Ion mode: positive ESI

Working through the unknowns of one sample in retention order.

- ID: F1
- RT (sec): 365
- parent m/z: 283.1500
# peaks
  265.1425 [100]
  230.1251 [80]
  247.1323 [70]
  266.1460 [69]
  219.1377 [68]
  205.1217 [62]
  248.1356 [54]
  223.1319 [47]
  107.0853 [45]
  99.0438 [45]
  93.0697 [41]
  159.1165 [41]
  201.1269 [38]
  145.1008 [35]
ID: Fragments with one fitting formula: 159.1165 C12H15+, 107.0853 C8H11+, 99.0438 C5H7O2+, 93.0697 C7H9+.

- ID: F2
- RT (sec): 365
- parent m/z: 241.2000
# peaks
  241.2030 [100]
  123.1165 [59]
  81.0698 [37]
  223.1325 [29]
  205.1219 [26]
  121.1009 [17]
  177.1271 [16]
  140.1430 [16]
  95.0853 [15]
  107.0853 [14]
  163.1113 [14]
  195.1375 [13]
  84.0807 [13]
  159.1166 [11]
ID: Fragments with one fitting formula: 140.1430 C9H18N+, 123.1165 C9H15+, 95.0853 C7H11+, 81.0698 C6H9+.

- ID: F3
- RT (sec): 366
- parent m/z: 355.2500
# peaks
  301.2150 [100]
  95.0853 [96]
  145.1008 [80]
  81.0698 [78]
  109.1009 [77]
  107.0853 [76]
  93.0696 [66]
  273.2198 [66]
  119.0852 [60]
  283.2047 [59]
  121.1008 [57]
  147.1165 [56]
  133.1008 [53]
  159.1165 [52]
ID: Fragments with one fitting formula: 147.1165 C11H15+, 119.0852 C9H11+, 109.1009 C8H13+, 107.0853 C8H11+, 95.0853 C7H11+, 93.0696 C7H9+, 81.0698 C6H9+. Formula candidates: C19H36N2O2P+ (score 0.47, explains 100%).

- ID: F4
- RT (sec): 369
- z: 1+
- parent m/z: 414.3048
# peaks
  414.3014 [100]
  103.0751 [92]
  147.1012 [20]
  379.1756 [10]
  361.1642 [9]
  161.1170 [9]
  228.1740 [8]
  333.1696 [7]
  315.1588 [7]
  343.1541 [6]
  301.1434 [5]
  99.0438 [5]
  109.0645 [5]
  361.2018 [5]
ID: Fragments with one fitting formula: 161.1170 C8H17O3+, 147.1012 C7H15O3+, 109.0645 C7H9O+, 103.0751 C5H11O2+, 99.0438 C5H7O2+.

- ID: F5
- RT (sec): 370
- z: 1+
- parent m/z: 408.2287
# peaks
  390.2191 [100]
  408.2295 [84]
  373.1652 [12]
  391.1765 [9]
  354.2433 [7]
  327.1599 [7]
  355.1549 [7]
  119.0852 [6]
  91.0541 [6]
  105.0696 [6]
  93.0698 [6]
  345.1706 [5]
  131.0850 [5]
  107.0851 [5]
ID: Fragments with one fitting formula: 119.0852 C9H11+, 105.0696 C8H9+, 93.0698 C7H9+, 91.0541 C7H7+. Formula candidates: C22H35NO4P+ (score 0.20, explains 63%).

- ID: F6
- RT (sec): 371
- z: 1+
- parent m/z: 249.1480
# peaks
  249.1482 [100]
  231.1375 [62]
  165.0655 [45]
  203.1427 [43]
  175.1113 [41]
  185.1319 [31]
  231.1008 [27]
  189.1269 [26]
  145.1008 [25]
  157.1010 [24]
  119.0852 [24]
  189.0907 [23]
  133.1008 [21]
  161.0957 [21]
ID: C15H21O3+; most likely C15H20O3 as [M+H]+. No structure assigned. Likely class: Prenol lipids. Confidence 0.81.
Peak assignments: 119.0852: C9H11+; 157.1010: C12H13+ loss of C3H8O3; 161.0957: C11H13O+ loss of C4H8O2; 175.1113: C12H15O+ loss of C3H6O2; 185.1319: C14H17+ loss of CH2O2 + H2O; 189.0907: C12H13O2+ loss of C3H8O; 189.1269: C13H17O+ loss of C2H4O2; 203.1427: C14H19O+ loss of CH2O2; 231.1375: C15H19O2+ loss of H2O; 249.1482: precursor

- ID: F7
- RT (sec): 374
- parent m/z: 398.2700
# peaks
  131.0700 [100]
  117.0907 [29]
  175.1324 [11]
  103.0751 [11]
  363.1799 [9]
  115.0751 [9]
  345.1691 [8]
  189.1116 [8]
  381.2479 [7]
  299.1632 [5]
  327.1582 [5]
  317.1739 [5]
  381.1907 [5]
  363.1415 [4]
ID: Ion formula probably C25H36NO3+. Possibly formed in the source. Confidence 0.52.
Peak assignments: 103.0751: C5H11O2+; 115.0751: C6H11O2+; 117.0907: C6H13O2+; 131.0700: C6H11O3+; 175.1324: C9H19O3+; 299.1632: C19H23O3+ loss of C6H13N

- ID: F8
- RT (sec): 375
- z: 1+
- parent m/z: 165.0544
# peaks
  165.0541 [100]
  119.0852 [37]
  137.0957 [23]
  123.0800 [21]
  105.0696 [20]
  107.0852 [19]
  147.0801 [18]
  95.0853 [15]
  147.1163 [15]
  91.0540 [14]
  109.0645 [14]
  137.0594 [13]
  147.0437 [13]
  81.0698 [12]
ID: Composition C9H9O3+; not identified further.

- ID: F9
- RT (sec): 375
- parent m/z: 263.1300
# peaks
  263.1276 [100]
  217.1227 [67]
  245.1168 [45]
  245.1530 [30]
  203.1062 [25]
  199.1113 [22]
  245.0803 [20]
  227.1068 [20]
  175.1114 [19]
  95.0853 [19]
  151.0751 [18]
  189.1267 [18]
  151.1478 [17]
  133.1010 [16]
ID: Ion formula probably C15H19O4+. Confidence 0.80.
Peak assignments: 95.0853: C7H11+; 151.0751: C9H11O2+; 175.1114: C12H15O+ loss of C3H4O3; 189.1267: C13H17O+ loss of C2H2O3; 199.1113: C14H15O+ loss of CH2O2 + H2O; 203.1062: C13H15O2+ loss of C2H4O2; 217.1227: C14H17O2+ loss of CH2O2; 227.1068: C15H15O2+ loss of 2 H2O; 245.1168: C15H17O3+ loss of H2O; 263.1276: precursor

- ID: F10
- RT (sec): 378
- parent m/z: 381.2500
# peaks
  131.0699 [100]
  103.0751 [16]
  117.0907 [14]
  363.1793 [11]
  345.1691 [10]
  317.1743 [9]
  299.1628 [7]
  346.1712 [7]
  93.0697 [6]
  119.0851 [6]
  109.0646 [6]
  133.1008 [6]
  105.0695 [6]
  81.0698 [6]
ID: Fragments with one fitting formula: 131.0699 C6H11O3+, 119.0851 C9H11+, 117.0907 C6H13O2+, 109.0646 C7H9O+, 105.0695 C8H9+, 103.0751 C5H11O2+, 93.0697 C7H9+, 81.0698 C6H9+.

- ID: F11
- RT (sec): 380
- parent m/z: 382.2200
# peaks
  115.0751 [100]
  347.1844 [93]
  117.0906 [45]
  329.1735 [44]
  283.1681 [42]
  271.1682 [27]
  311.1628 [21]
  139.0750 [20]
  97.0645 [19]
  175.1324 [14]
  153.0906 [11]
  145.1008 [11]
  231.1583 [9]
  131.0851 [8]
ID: Fragments with one fitting formula: 131.0851 C10H11+, 117.0906 C6H13O2+, 115.0751 C6H11O2+, 97.0645 C6H9O+.

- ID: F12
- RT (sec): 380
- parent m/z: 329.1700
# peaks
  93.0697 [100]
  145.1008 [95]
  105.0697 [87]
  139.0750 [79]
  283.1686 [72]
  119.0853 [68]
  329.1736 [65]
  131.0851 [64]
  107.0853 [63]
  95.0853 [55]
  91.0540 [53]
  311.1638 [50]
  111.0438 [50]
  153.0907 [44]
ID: Fragments with one fitting formula: 131.0851 C10H11+, 119.0853 C9H11+, 111.0438 C6H7O2+, 107.0853 C8H11+, 105.0697 C8H9+, 95.0853 C7H11+, 93.0697 C7H9+, 91.0540 C7H7+. Possible markers: 91.0540 (benzyl or tropylium). Formula candidates: C15H25N2O6+ (score 0.44, explains 89%).

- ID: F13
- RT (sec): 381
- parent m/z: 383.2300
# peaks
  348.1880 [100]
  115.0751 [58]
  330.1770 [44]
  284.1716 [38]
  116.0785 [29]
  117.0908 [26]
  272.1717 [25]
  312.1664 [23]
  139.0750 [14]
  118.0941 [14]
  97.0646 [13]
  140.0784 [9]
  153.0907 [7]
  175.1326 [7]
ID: Fragments with one fitting formula: 117.0908 C6H13O2+, 115.0751 C6H11O2+, 97.0646 C6H9O+.

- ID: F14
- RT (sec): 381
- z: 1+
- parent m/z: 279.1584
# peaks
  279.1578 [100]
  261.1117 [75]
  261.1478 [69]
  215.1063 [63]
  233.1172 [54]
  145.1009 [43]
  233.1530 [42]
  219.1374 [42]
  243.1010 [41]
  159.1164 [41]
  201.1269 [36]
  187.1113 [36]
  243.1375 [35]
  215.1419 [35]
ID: Composition C16H23O4+; not identified further. Confidence 1.00.
Peak assignments: 159.1164: C12H15+; 187.1113: C13H15O+ loss of C3H8O3; 201.1269: C14H17O+ loss of C2H6O3; 215.1063: C14H15O2+ loss of C2H8O2; 215.1419: C15H19O+ loss of CH2O2 + H2O; 219.1374: C14H19O2+ loss of C2H4O2; 233.1172: C14H17O3+ loss of C2H6O; 233.1530: C15H21O2+ loss of CH2O2; 243.1375: C16H19O2+ loss of 2 H2O; 261.1478: C16H21O3+ loss of H2O; 279.1578: precursor

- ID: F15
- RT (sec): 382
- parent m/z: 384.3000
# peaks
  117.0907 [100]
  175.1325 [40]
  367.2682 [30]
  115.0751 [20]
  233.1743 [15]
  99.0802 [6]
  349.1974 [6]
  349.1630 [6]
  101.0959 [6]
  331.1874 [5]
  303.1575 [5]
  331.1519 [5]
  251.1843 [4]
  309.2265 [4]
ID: Fragments with one fitting formula: 117.0907 C6H13O2+, 115.0751 C6H11O2+, 101.0959 C6H13O+, 99.0802 C6H11O+.

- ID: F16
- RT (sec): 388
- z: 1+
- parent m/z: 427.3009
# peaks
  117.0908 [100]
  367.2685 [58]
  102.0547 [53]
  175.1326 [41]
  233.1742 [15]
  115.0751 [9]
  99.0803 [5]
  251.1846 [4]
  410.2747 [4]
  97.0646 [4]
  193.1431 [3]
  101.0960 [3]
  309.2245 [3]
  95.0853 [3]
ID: Fragments with one fitting formula: 117.0908 C6H13O2+, 115.0751 C6H11O2+, 102.0547 C4H8NO2+. Formula candidates: C19H43N2O8+ (score 0.17, explains 95%).

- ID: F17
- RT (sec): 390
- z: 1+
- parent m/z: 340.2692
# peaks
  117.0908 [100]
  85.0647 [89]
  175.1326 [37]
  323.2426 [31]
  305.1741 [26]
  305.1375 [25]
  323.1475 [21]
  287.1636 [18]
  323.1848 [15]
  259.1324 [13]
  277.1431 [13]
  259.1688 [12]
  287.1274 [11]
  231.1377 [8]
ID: Mass differences fit NH3 to 323.2426. Fragments with one fitting formula: 117.0908 C6H13O2+, 85.0647 C5H9O+.

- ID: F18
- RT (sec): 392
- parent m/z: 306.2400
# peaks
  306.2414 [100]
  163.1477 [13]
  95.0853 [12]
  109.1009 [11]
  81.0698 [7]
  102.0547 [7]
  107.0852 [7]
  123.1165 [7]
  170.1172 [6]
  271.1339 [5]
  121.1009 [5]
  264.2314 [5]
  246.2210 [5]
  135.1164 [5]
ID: Ion formula probably C19H32NO2+. Confidence 0.80.
Peak assignments: 81.0698: C6H9+; 95.0853: C7H11+; 102.0547: C4H8NO2+; 107.0852: C8H11+; 109.1009: C8H13+; 123.1165: C9H15+; 135.1164: C10H15+; 163.1477: C12H19+; 170.1172: C9H16NO2+; 246.2210: C17H28N+ loss of C2H4O2; 264.2314: C17H30NO+ loss of C2H2O; 306.2414: precursor

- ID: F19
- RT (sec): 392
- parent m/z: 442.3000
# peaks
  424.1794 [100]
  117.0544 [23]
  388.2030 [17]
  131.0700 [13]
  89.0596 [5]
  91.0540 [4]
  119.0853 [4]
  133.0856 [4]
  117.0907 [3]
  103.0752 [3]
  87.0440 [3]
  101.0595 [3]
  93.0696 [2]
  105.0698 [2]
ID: Ion formula probably C20H44NO9+. A better scan would help confirm this. Some main peaks are unassigned, so the spectrum may be mixed.

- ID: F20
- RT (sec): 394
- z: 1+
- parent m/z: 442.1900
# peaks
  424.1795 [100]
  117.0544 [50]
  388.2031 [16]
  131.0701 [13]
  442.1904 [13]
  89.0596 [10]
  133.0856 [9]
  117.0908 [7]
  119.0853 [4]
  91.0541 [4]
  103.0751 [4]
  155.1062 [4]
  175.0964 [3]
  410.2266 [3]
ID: Mass differences fit H2O to 424.1795. Formula candidates: C17H32NO12+ (score 0.68, explains 90%); C21H32NO7S+ (score 0.11, explains 90%). The first would be C17H31NO12 as [M+H]+. If C17H32NO12+: fragment formulas: 424.1795 C17H30NO11+, 131.0701 C6H11O3+, 117.0908 C6H13O2+, 117.0544 C5H9O3+, 89.0596 C4H9O2+.

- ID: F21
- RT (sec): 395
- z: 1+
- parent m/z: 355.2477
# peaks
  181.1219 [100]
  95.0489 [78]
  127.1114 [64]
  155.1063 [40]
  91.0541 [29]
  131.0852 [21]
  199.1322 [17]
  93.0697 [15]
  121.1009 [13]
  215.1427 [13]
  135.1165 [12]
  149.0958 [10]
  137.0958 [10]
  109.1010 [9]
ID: Ion formula probably C20H35O5+. Confidence 0.59.
Peak assignments: 91.0541: C7H7+; 93.0697: C7H9+; 95.0489: C6H7O+; 109.1010: C8H13+; 127.1114: C8H15O+; 131.0852: C10H11+; 135.1165: C10H15+; 137.0958: C9H13O+; 149.0958: C10H13O+; 155.1063: C9H15O2+; 181.1219: C11H17O2+; 199.1322: C11H19O3+

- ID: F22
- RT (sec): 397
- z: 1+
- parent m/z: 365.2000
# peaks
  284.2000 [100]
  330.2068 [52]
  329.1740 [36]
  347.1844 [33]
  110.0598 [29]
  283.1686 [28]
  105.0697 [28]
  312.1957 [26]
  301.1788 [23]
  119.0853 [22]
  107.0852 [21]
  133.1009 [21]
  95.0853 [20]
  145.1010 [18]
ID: Reads as calcium adduct ion (CaC16H36NO3Cl+). A better scan would help confirm this. Confidence 0.66.

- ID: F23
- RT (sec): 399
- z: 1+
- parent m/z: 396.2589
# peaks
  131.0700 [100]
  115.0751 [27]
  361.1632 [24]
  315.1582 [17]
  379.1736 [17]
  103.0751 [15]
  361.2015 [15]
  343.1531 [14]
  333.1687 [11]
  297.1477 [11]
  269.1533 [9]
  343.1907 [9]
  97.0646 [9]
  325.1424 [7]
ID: Ion formula probably C18H38NO8+. This spectrum alone may not be enough to confirm it. Confidence 0.59.
Peak assignments: 97.0646: C6H9O+; 103.0751: C5H11O2+; 115.0751: C6H11O2+; 131.0700: C6H11O3+

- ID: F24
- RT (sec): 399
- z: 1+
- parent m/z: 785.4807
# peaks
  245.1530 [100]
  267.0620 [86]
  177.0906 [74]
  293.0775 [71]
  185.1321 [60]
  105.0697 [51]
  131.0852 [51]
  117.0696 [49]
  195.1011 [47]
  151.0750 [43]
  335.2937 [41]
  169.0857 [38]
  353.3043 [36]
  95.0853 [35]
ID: Fragments with one fitting formula: 169.0857 C9H13O3+, 131.0852 C10H11+, 117.0696 C9H9+, 105.0697 C8H9+, 95.0853 C7H11+.

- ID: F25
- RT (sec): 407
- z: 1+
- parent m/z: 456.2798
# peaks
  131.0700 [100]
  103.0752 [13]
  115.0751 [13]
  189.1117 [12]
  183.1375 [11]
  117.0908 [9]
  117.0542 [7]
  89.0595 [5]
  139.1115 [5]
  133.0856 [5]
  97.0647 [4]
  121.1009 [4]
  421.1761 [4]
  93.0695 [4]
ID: C20H42NO10+; most likely C20H38O10 as [M+NH4]+. No structure assigned. Confidence 0.77.
Peak assignments: 89.0595: C4H9O2+; 97.0647: C6H9O+; 103.0752: C5H11O2+; 115.0751: C6H11O2+; 117.0542: C5H9O3+; 117.0908: C6H13O2+; 131.0700: C6H11O3+; 139.1115: C9H15O+; 183.1375: C11H19O2+; 189.1117: C9H17O4+

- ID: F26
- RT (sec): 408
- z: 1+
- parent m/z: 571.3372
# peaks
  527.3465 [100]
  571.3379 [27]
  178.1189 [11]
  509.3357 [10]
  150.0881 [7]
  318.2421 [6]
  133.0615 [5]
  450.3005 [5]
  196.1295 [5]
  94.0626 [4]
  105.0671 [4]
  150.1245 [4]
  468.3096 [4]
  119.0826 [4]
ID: C32H47N2O7+; most likely C32H46N2O7 as [M+H]+. No structure assigned. Confidence 0.90.
Peak assignments: 318.2421: C20H32NO2+; 450.3005: C29H40NO3+; 509.3357: C31H45N2O4+ loss of CH2O3; 527.3465: C31H47N2O5+ loss of CO2; 571.3379: precursor

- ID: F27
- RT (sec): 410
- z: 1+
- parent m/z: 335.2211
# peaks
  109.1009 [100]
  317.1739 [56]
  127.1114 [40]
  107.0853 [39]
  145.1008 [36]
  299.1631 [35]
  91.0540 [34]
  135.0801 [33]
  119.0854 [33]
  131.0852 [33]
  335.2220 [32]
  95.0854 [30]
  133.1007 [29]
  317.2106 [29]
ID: C20H31O4+; most likely C20H30O4 as [M+H]+. No structure assigned. Confidence 0.72.
Peak assignments: 91.0540: C7H7+; 95.0854: C7H11+; 107.0853: C8H11+; 109.1009: C8H13+; 119.0854: C9H11+; 127.1114: C8H15O+; 131.0852: C10H11+; 135.0801: C9H11O+; 317.2106: C20H29O3+ loss of H2O; 335.2220: precursor

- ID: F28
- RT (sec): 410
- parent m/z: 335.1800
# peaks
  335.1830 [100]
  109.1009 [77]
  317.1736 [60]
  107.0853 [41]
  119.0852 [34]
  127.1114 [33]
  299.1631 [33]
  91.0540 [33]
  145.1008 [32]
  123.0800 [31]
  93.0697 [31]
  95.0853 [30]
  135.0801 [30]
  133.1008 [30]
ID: Fragments with one fitting formula: 135.0801 C9H11O+, 127.1114 C8H15O+, 123.0800 C8H11O+, 119.0852 C9H11+, 109.1009 C8H13+, 107.0853 C8H11+, 95.0853 C7H11+, 93.0697 C7H9+, 91.0540 C7H7+. Possible markers: 91.0540 (benzyl or tropylium).

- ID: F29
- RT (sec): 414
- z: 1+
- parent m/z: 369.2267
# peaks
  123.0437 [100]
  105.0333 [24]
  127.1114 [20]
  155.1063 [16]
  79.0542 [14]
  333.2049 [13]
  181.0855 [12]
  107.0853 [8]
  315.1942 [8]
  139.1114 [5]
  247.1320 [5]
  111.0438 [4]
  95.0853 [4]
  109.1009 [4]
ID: Ion formula probably C20H33O6+. Confidence 0.59.
Peak assignments: 79.0542: C6H7+; 95.0853: C7H11+; 105.0333: C7H5O+; 107.0853: C8H11+; 109.1009: C8H13+; 111.0438: C6H7O2+; 123.0437: C7H7O2+; 127.1114: C8H15O+; 139.1114: C9H15O+; 155.1063: C9H15O2+; 181.0855: C10H13O3+; 315.1942: C20H27O3+ loss of 3 H2O; 333.2049: C20H29O4+ loss of 2 H2O
